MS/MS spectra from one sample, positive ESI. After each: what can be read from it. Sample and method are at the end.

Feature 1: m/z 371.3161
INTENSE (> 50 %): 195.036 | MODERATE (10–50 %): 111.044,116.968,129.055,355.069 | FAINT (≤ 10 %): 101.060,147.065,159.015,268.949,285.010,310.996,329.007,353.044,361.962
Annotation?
The ion is C22H43O4+. Much of the strong signal is not assigned to this ion. It comes off at 35.5 min.

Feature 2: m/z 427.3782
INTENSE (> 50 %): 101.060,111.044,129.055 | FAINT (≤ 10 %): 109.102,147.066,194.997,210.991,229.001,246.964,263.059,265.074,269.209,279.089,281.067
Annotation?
Likely formula C26H50O4 ([M+H]+, ion C26H51O4+). Class: Fatty Acyls. Confidence 0.98. It comes off at 35.9 min.
Fragment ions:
- 101.060 C5H9O2+
- 111.044 C6H7O2+
- 129.055 C6H9O3+
- 147.066 C6H11O4+
Ranked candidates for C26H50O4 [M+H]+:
- bis(8-methylnonyl) hexanedioate, CC(C)CCCCCCCOC(=O)CCCCC(=O)OCCCCCCCC(C)C, p=21%
- didecyl hexanedioate, CCCCCCCCCCOC(=O)CCCCC(=O)OCCCCCCCCCC, p=8%
- bis(5-methyl-2-propan-2-ylhexyl) hexanedioate, CC(C)CCC(COC(=O)CCCCC(=O)OCC(CCC(C)C)C(C)C)C(C)C, p=3%
- something else, p=68%

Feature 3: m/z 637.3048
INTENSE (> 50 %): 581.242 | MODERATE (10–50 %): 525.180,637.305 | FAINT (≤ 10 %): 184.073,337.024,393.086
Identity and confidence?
Precursor loses C4H8 to 581.242. Ranked ion formulas (unconfirmed): C29H49O15+ (95% of fragment height). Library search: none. It comes off at 36.0 min.

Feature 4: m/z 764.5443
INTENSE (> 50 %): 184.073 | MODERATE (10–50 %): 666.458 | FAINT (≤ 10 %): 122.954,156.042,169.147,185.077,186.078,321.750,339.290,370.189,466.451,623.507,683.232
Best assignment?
A weak lead: PS 34:0, C40H78NO10P, [M+H]+. This scan alone may not settle the call. Confidence 0.69. It comes off at 36.1 min.
Fragment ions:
- 184.073 C5H15NO4P+
- 339.290 C21H39O3+

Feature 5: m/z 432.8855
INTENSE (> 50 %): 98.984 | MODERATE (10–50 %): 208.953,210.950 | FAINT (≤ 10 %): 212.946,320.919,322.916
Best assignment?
Reads as inorganic or metal-containing ion. Confidence 0.80. It comes off at 36.1 min.

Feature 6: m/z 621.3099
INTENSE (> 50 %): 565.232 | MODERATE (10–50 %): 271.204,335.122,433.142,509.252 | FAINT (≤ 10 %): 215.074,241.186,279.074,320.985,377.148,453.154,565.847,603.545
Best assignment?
The ion is C33H51O7P2+. This scan alone may not settle the call. It comes off at 36.2 min.

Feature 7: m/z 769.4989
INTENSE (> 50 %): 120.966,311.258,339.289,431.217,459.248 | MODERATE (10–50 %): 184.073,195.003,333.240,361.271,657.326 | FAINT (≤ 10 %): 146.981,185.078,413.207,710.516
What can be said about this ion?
Best ion formula, uncertain: C40H75NaO10P+. Class: Glycerophospholipids. Confidence 0.69. It comes off at 36.2 min.
Fragment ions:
- 184.073 C9H12O4+•
- 195.003 C3H9NaO6P+
- 311.258 C19H35O3+
- 333.240 C19H34NaO3+
- 339.289 C21H39O3+
- 361.271 C21H38NaO3+
- 431.217 C19H37NaO7P+
- 459.248 C21H41NaO7P+

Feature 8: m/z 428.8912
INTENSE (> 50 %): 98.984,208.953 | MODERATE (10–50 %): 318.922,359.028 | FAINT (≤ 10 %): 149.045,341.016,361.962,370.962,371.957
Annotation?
Likely Tris(1,3-dichloro-2-propyl) phosphate, O=P(OC(CCl)CCl)(OC(CCl)CCl)OC(CCl)CCl or a close isomer (C9H15Cl6O4P, [M+H]+). Class: Organic phosphoric acids and derivatives. Confidence 0.77. It comes off at 36.2 min.
Fragment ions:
- 208.953 C3H8Cl2O4P+
Ranked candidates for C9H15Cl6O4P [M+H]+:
- Tris(1,3-dichloro-2-propyl) phosphate, O=P(OC(CCl)CCl)(OC(CCl)CCl)OC(CCl)CCl, p=40%
- something else, p=60%

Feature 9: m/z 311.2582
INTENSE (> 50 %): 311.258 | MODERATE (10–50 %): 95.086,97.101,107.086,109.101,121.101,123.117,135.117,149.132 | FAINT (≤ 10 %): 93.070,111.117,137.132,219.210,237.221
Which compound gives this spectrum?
The ion is C19H35O3+. Confidence 1.00. It comes off at 36.5 min.
Fragment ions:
- 93.070 C7H9+
- 95.086 C7H11+
- 97.101 C7H13+
- 107.086 C8H11+
- 109.101 C8H13+
- 111.117 C8H15+
- 121.101 C9H13+
- 123.117 C9H15+
- 135.117 C10H15+
- 137.132 C10H17+
- 149.132 C11H17+
- 219.210 C16H27+ (C3H8O3 lost)
- 237.221 C16H29O+ (C3H6O2 lost)
- 311.258 C19H35O3+ precursor

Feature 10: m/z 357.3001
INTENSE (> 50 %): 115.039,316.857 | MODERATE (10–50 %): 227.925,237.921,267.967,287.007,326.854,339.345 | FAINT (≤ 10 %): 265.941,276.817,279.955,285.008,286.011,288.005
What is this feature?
Best ion formula, uncertain: C21H41O4+. Much of the strong signal is not assigned to this ion. It comes off at 36.5 min.

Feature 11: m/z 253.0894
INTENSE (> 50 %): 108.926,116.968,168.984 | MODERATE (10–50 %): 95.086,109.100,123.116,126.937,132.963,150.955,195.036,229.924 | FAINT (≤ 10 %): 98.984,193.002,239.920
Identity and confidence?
Small ions: 123.116 C9H15+, 109.100 C8H13+, 95.086 C7H11+. No confident formula. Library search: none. It comes off at 36.8 min.

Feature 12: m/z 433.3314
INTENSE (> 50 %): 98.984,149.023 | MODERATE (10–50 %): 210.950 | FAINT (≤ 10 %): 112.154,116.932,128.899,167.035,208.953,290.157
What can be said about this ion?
Best ion formula, uncertain: C27H45O4+. Much of the strong signal is not assigned to this ion. It comes off at 37.1 min.

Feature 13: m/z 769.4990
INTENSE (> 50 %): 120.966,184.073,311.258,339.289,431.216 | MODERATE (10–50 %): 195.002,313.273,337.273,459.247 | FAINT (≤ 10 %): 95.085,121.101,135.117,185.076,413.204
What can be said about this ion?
Small ions: 135.117 C10H15+, 121.101 C9H13+, 95.085 C7H11+. No confident formula. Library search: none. It comes off at 37.3 min.

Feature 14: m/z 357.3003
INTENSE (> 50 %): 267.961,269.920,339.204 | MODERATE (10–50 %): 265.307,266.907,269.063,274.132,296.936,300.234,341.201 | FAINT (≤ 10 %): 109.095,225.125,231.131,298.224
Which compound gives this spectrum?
Best ion formula, uncertain: C21H41O4+. This scan alone may not settle the call. It comes off at 37.6 min.

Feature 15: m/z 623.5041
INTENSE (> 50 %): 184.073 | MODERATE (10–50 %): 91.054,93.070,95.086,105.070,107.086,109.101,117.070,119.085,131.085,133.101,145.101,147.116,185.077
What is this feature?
Ranked ion formulas (unconfirmed): C41H67O4+ (93% of fragment height). If C41H67O4+: main product ions: 147.116 C11H15+, 145.101 C11H13+, 133.101 C10H13+, 131.085 C10H11+, 119.085 C9H11+, 117.070 C9H9+, 109.101 C8H13+, 107.086 C8H11+, 105.070 C8H9+, 95.086 C7H11+, 93.070 C7H9+, 91.054 C7H7+. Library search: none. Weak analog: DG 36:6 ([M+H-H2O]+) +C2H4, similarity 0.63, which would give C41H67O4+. It comes off at 37.7 min.

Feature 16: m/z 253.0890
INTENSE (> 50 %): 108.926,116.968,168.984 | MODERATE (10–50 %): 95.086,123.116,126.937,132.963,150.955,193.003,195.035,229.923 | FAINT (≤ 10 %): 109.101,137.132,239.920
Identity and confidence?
Small ions: 123.116 C9H15+, 109.101 C8H13+, 95.086 C7H11+. No confident formula. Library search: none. It comes off at 37.9 min.

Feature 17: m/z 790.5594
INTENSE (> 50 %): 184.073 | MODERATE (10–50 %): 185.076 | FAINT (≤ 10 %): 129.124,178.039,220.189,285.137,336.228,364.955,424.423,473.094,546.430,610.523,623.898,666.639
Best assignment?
Best ion formula, uncertain: C42H81NO10P+. Class: Glycerophospholipids. Confidence 0.89. It comes off at 37.9 min.
Fragment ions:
- 184.073 C5H15NO4P+

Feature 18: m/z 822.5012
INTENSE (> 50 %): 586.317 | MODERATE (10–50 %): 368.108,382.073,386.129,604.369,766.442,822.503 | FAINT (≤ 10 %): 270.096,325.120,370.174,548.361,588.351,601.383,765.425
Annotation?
Likely formula C48H69N3O7 ([M+Na]+, ion C48H69N3NaO7+). This scan alone may not settle the call. Confidence 0.83. It comes off at 38.1 min.
Fragment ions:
- 325.120 C21H18NaO2+
- 368.108 C27H14NO+
- 382.073 C23H12NO5+
- 386.129 C26H16N3O+
- 586.317 C36H44NO6+
- 604.369 C34H51N3NaO5+
- 766.442 C44H61N3NaO7+ (C4H8 lost)
- 822.503 C48H69N3NaO7+ precursor
Ranked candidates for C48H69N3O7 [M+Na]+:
- CC(C)(C)c1cc(Cn2c(=O)n(Cc3cc(C(C)(C)C)c(O)c(C(C)(C)C)c3)c(=O)n(Cc3cc(C(C)(C)C)c(O)c(C(C)(C)CO)c3)c2=O)cc(C(C)(C)C)c1O (in silico), p=5%
- CC(C)(C)c1cc(Cn2c(=O)n(Cc3cc(C(C)(C)C)c(O)c(C(C)(C)C)c3)c(=O)n(C(O)c3cc(C(C)(C)C)c(O)c(C(C)(C)C)c3)c2=O)cc(C(C)(C)C)c1O (in silico), p=3%
- CC(C)(C)c1cc(Cn2c(=O)n(Cc3cc(C(C)(C)C)c(O)c(C(C)(C)C)c3)c(=O)n(Cc3cc(C(C)(C)C)c(O)c(C(C)(C)C)c3O)c2=O)cc(C(C)(C)C)c1O (in silico), p=3%
- something else, p=89%

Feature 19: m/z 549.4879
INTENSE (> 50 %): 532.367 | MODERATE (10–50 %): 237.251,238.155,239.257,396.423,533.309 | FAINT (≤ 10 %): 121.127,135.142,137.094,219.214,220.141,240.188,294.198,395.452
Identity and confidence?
The ion is C35H65O4+. This scan alone may not settle the call. Much of the strong signal is not assigned to this ion. It comes off at 38.3 min.

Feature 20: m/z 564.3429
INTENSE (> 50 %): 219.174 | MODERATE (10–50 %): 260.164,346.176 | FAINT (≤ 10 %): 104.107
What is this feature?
Small ions: 104.107 C5H14NO+. Ranked ion formulas (unconfirmed): C33H46N3O5+ (100% of fragment height). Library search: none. It comes off at 38.4 min.

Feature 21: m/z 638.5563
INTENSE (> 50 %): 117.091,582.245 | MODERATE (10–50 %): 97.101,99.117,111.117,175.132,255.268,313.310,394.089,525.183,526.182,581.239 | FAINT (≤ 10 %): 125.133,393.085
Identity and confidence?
Small ions: 125.133 C9H17+, 117.091 C6H13O2+, 111.117 C8H15+, 99.117 C7H15+, 97.101 C7H13+. No confident formula. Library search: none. It comes off at 38.4 min.

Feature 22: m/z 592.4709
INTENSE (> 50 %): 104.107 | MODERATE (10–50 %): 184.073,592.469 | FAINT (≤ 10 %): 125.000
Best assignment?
Likely formula C32H66NO6P ([M+H]+, ion C32H67NO6P+). Class: Glycerophospholipids. Confidence 0.98. It comes off at 38.7 min.
Fragment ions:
- 104.107 C5H14NO+
- 184.073 C5H15NO4P+
- 592.469 C32H67NO6P+ precursor

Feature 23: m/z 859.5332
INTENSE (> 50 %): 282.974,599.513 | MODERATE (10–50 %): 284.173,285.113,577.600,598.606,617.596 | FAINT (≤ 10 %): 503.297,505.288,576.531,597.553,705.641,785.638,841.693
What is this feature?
Best ion formula, uncertain: C45H80O13P+. It comes off at 39.1 min.

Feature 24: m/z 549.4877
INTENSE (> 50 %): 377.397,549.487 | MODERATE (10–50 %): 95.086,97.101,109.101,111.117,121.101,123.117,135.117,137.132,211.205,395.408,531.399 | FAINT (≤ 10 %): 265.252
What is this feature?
The ion is C35H65O4+. Class: Glycerolipids. Confidence 0.99. It comes off at 39.2 min.
Fragment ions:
- 95.086 C7H11+
- 97.101 C7H13+
- 109.101 C8H13+
- 111.117 C8H15+
- 121.101 C9H13+
- 123.117 C9H15+
- 135.117 C10H15+
- 137.132 C10H17+
- 211.205 C14H27O+
- 265.252 C18H33O+
- 549.487 C35H65O4+ precursor

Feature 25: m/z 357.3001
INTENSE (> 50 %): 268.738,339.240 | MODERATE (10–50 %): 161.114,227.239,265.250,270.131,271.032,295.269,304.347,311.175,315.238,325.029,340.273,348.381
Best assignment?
Best ion formula, uncertain: C21H41O4+. This scan alone may not settle the call. It comes off at 39.4 min.

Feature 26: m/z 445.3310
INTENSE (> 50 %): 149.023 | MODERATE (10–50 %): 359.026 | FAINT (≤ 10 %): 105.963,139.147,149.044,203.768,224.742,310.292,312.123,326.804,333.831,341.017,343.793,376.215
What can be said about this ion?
Best ion formula, uncertain: C28H45O4+. This scan alone may not settle the call. Confidence 0.88. It comes off at 39.6 min.
Fragment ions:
- 139.147 C10H19+
- 149.023 C8H5O3+
Ranked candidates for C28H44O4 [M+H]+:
- CCCCCCC=CCCOC(=O)c1ccccc1C(=O)OCCCCCCCCCC (in silico), p=9%
- CC1CCC(C(C)C)C(OC(=O)C2=CCC(C(=O)OC3CC(C)CCC3C(C)C)=CC2)C1, p=3%
- something else, p=88%

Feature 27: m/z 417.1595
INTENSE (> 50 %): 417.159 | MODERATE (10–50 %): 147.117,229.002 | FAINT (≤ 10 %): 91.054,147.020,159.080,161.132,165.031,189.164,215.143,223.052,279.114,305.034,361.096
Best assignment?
Tentatively CC(C)(C)c1ccc(OP2OCC3(COP(O)OC3)CO2)c(C(C)(C)C)c1 or a related isomer (C19H30O6P2, [M+H]+). Confidence 0.51. It comes off at 39.8 min.
Fragment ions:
- 91.054 C7H7+
- 147.020 C5H8O3P+
- 147.117 C11H15+
- 159.080 C11H11O+
- 161.132 C12H17+
- 189.164 C14H21+
- 215.143 C15H19O+
- 223.052 C11H12O3P+
- 229.002 C5H11O6P2+
- 279.114 C15H20O3P+
- 305.034 C11H15O6P2+
- 361.096 C15H23O6P2+ (C4H8 lost)
- 417.159 C19H31O6P2+ precursor
Ranked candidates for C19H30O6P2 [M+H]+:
- CC(C)(C)c1ccc(OP2OCC3(COP(O)OC3)CO2)c(C(C)(C)C)c1, p=35%
- something else, p=65%

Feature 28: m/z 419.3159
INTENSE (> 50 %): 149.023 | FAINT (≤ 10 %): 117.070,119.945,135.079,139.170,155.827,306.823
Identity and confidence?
Likely formula C26H42O4 ([M+H]+, ion C26H43O4+). Class: Benzene and substituted derivatives. Confidence 0.70. It comes off at 40.1 min.
Fragment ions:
- 117.070 C9H9+
- 149.023 C8H5O3+
Ranked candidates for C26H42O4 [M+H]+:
- Diisononyl phthalate, CC(C)CCCCCCOC(=O)c1ccccc1C(=O)OCCCCCCC(C)C, p=30%
- Octyl decyl phthalate, CCCCCCCCCCOC(=O)c1ccccc1C(=O)OCCCCCCCC, p=6%
- 2-O-(5-methylhexyl) 1-O-undecyl benzene-1,2-dicarboxylate, CCCCCCCCCCCOC(=O)c1ccccc1C(=O)OCCCCC(C)C, p=5%
- 1-O-dodecyl 2-O-(4-methylpentyl) benzene-1,2-dicarboxylate, CCCCCCCCCCCCOC(=O)c1ccccc1C(=O)OCCCC(C)C, p=5%
- Dinonyl phthalate, CCCCCCCCCOC(=O)c1ccccc1C(=O)OCCCCCCCCC, p=4%
- something else, p=50%

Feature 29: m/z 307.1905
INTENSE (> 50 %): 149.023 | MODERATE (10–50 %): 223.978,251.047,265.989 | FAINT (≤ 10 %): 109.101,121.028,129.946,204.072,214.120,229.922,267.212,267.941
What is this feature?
Likely formula C18H26O4 ([M+H]+, ion C18H27O4+). Class: Benzene and substituted derivatives. This scan alone may not settle the call. Confidence 0.91. It comes off at 40.2 min.
Fragment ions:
- 121.028 C7H5O2+
- 149.023 C8H5O3+
Ranked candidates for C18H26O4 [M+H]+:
- Dipentyl phthalate, CCCCCOC(=O)c1ccccc1C(=O)OCCCCC, p=25%
- Decyl hydrogen phthalate, CCCCCCCCCCOC(=O)c1ccccc1C(=O)O, p=4%
- Monoisodecyl phthalate, CC(C)CCCCCCCOC(=O)c1ccccc1C(=O)O, p=3%
- 1-O-butyl 2-O-hexyl benzene-1,2-dicarboxylate, CCCCCCOC(=O)c1ccccc1C(=O)OCCCC, p=3%
- something else, p=65%

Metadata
Sample origin: Homo sapiens
MS platform: LTQ Orbitrap Velos
Study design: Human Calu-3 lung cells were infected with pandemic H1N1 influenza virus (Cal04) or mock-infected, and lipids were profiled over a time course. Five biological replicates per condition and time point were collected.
Run details: strain: Calu-3; time: 48 h; treatment: mock infection; extract: MPLEx chloroform/methanol, organic phase (lipids); method: lipidomics LC-MS/MS, positive mode, C18 column, LTQ Orbitrap Velos; material: cultured lung cells, lipid extract
Dataset: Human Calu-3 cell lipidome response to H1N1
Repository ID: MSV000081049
